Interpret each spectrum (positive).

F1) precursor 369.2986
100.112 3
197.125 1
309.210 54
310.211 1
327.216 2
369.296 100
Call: The ion is C20H42NaO4+. Another ion of the same compound would help confirm this. Retention time: 2.6 min.

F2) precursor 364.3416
89.061 21
133.086 7
151.097 100 C6H15O4+
347.316 37 C20H43O4+ (NH3 lost)
364.342 41 C20H46NO4+ (precursor)
Call: [M+NH4]+ of C20H42O4; probably 2-[2-(2-tetradecoxyethoxy)ethoxy]ethanol, CCCCCCCCCCCCCCOCCOCCOCCO or a near isomer. Class: Organooxygen compounds. Estimated probability 0.72. Retention time: 2.6 min.
Structure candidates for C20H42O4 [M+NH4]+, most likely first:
- 2-[2-(2-tetradecoxyethoxy)ethoxy]ethanol, CCCCCCCCCCCCCCOCCOCCOCCO, p=0.72
- none of these, p=0.28

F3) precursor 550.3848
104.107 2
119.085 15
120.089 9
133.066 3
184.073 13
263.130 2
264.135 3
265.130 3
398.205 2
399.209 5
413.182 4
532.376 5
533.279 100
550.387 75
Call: The ion is C28H57NO7P+. Retention time: 2.6 min.

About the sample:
Source: Homo sapiens
Material: plasma
Clinical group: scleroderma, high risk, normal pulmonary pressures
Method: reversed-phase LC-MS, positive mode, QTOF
Treatment: peak exercise
Study: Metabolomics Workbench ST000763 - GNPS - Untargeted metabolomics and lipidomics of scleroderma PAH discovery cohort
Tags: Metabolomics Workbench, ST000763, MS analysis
